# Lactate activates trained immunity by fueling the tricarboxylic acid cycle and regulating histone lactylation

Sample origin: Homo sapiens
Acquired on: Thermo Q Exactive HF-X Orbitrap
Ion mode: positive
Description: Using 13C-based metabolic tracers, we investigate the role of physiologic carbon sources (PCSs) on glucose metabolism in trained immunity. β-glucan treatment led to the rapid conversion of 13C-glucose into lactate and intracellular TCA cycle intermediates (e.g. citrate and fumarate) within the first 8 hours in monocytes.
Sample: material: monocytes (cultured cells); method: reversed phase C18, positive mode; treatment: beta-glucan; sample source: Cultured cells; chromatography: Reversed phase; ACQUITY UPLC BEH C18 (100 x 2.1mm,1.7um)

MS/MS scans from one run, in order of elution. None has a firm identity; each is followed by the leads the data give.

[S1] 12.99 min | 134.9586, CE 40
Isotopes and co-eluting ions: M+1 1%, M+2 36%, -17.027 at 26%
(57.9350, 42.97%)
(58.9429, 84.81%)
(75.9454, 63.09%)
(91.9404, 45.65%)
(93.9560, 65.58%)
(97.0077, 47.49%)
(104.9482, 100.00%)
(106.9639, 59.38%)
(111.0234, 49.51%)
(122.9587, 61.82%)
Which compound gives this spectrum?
Likely inorganic or metal-containing ion. Estimated probability 0.80.

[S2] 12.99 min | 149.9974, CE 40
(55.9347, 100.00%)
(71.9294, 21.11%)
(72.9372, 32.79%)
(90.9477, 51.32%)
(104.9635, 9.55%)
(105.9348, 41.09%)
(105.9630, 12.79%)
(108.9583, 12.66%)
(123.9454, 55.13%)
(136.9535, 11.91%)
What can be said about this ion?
Likely inorganic or metal-containing ion. Estimated probability 0.80. The spectrum may be mixed.

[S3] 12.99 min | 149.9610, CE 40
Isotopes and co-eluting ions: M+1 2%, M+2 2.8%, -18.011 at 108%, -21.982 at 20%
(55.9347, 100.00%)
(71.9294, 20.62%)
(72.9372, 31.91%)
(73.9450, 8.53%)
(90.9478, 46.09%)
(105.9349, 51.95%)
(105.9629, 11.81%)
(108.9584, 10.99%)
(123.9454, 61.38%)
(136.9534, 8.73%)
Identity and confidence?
Likely inorganic or metal-containing ion. Estimated probability 0.80.

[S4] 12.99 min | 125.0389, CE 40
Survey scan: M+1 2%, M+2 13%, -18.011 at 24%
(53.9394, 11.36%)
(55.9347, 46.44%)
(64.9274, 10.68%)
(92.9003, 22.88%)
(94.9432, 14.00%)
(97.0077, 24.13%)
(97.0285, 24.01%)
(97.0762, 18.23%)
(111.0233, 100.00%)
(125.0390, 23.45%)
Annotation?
Mass differences fit C2H4 to 97.0077. No formula scored well. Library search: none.

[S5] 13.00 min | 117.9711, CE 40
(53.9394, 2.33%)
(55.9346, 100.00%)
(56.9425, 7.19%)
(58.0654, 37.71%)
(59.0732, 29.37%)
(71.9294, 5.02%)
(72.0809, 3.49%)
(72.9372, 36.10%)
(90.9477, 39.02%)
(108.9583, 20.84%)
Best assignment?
Likely inorganic or metal-containing ion. Estimated probability 0.80. The spectrum may be mixed.

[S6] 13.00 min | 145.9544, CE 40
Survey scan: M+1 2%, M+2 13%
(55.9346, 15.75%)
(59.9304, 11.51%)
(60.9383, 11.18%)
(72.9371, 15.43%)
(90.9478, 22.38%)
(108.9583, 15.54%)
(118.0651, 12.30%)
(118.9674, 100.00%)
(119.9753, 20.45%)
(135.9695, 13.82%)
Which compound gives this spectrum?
Likely inorganic or metal-containing ion. Estimated probability 0.80.

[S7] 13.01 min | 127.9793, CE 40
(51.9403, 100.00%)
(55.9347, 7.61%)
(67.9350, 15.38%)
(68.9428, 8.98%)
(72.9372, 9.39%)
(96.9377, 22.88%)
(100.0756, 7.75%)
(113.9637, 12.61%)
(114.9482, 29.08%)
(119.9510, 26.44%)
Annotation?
Likely inorganic or metal-containing ion. Estimated probability 0.80. The spectrum may be mixed.

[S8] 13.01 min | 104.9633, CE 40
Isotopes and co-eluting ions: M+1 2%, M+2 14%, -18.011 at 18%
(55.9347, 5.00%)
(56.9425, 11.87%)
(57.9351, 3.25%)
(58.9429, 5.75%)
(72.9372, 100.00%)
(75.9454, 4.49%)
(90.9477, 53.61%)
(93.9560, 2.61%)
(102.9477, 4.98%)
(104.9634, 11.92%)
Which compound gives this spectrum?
Likely inorganic or metal-containing ion. Estimated probability 0.80.

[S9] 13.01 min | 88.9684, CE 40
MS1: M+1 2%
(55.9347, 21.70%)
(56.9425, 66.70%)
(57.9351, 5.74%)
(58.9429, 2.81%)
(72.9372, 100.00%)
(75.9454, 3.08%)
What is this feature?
Likely inorganic or metal-containing ion. Estimated probability 0.80.

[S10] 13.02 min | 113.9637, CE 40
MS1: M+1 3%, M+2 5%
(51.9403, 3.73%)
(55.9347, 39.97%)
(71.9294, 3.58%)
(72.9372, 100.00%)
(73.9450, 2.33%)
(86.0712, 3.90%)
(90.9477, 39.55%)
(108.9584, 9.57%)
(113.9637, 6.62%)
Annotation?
Likely inorganic or metal-containing ion. Estimated probability 0.80.

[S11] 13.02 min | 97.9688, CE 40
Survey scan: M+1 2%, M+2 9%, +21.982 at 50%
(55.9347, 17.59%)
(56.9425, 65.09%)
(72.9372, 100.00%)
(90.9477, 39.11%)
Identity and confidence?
Likely inorganic or metal-containing ion. Estimated probability 0.80.

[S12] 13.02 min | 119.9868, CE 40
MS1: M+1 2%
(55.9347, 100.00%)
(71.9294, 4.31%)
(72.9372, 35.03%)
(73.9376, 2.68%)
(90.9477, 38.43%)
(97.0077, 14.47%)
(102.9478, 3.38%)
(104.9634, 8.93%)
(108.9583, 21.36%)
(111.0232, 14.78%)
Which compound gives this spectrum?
Likely inorganic or metal-containing ion. Estimated probability 0.80.

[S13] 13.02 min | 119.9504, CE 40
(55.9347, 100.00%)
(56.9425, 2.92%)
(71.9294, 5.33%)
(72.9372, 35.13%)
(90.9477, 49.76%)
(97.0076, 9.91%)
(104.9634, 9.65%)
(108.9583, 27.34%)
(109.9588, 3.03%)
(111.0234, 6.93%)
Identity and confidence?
Likely inorganic or metal-containing ion. Estimated probability 0.80. The spectrum may be mixed.

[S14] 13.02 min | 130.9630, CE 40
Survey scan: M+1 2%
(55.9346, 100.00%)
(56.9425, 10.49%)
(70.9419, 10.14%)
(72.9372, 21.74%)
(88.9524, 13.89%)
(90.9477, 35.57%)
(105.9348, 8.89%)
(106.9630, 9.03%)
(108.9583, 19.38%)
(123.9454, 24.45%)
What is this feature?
Likely inorganic or metal-containing ion. Estimated probability 0.80.

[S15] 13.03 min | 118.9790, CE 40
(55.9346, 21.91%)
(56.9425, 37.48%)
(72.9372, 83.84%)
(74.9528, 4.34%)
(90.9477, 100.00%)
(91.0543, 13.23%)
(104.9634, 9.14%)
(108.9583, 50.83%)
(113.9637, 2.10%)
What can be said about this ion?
Likely inorganic or metal-containing ion. Estimated probability 0.80. The spectrum may be mixed.

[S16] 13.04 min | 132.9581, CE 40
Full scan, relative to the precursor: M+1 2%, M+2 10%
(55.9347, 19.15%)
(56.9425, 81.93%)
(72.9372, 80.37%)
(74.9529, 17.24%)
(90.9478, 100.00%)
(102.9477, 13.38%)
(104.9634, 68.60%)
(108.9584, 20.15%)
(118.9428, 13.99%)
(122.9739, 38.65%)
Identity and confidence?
Likely inorganic or metal-containing ion. Estimated probability 0.80.

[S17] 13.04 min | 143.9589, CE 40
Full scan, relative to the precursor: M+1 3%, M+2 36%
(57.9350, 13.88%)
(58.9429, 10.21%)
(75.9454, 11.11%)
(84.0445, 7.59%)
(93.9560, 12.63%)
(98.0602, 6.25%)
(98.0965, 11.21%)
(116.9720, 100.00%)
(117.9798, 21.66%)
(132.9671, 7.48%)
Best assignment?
Likely inorganic or metal-containing ion. Estimated probability 0.80.

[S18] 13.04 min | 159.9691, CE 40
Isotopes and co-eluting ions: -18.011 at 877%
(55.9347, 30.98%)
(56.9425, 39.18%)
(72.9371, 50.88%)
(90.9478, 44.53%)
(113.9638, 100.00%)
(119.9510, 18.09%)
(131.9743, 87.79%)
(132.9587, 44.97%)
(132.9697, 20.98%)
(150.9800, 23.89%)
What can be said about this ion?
Likely inorganic or metal-containing ion. Estimated probability 0.80.

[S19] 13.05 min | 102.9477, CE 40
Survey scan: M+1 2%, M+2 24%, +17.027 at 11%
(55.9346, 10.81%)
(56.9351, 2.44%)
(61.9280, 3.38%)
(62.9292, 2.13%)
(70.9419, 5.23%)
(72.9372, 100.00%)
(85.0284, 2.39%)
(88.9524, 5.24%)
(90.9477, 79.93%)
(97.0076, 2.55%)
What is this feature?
Likely inorganic or metal-containing ion. Estimated probability 0.80.

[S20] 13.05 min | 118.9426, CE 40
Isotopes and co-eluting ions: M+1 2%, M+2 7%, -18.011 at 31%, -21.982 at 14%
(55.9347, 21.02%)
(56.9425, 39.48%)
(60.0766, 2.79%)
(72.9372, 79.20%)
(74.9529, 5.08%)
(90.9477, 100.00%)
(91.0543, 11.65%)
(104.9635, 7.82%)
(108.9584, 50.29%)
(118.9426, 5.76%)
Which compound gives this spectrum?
Likely inorganic or metal-containing ion. Estimated probability 0.80.

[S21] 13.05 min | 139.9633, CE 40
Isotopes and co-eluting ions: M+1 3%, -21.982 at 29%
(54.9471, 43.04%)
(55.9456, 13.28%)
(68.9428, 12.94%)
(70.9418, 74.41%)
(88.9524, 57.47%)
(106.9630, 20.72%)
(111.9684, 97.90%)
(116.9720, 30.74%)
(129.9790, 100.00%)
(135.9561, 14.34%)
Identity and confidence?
Likely inorganic or metal-containing ion. Estimated probability 0.80.

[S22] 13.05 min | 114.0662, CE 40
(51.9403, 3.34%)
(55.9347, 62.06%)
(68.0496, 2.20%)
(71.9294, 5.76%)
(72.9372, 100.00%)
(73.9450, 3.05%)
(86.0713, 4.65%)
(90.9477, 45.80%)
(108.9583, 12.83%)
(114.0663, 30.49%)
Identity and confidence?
Best ion formula, uncertain: C4H8N3O+. The call may need more than this one scan. Much of the strong signal is not assigned to this ion. The spectrum may be mixed.

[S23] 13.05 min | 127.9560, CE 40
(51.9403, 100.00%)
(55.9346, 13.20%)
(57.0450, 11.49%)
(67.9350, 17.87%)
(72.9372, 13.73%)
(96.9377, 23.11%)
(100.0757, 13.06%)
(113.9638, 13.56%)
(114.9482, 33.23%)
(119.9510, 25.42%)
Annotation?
Likely inorganic or metal-containing ion. Estimated probability 0.80. The spectrum may be mixed.

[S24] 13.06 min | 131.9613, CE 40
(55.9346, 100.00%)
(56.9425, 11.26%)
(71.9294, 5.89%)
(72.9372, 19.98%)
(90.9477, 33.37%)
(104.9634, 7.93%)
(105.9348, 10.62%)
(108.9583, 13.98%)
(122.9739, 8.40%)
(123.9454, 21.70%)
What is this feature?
Likely inorganic or metal-containing ion. Estimated probability 0.80. The spectrum may be mixed.

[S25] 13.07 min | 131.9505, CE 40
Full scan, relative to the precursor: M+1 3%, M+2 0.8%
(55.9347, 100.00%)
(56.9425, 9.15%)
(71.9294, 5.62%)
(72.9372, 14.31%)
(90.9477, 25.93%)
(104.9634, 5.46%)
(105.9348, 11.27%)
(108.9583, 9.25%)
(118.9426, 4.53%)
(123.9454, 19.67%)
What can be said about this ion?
Likely inorganic or metal-containing ion. Estimated probability 0.80.

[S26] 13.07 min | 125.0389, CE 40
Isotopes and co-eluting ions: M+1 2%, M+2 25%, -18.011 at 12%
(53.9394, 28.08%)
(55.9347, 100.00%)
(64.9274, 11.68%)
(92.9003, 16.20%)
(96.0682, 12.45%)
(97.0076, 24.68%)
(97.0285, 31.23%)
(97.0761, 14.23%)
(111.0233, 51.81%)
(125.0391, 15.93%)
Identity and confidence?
Mass differences fit C2H4 to 97.0076. No formula scored well. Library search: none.

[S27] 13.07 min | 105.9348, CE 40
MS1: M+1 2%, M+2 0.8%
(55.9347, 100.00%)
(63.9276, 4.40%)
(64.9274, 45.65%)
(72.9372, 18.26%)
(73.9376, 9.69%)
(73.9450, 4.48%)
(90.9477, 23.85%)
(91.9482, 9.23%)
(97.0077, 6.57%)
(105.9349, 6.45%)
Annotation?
Likely inorganic or metal-containing ion. Estimated probability 0.80.

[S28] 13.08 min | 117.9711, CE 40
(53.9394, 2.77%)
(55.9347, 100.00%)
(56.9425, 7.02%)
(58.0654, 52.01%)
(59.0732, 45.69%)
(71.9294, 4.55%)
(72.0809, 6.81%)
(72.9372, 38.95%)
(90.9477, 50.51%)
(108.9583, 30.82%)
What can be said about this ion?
Likely inorganic or metal-containing ion. Estimated probability 0.80. The spectrum may be mixed.

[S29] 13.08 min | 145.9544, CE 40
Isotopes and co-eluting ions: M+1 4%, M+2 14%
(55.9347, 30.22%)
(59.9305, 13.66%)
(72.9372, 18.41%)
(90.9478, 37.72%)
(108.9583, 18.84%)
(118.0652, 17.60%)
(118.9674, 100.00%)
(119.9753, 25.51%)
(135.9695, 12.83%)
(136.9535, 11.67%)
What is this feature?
Likely inorganic or metal-containing ion. Estimated probability 0.80.

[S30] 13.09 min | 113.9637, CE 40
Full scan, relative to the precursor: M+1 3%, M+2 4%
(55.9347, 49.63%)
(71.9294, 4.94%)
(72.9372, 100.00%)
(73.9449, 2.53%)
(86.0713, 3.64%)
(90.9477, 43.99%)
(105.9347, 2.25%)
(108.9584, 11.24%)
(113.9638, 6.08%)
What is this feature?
Likely inorganic or metal-containing ion. Estimated probability 0.80.
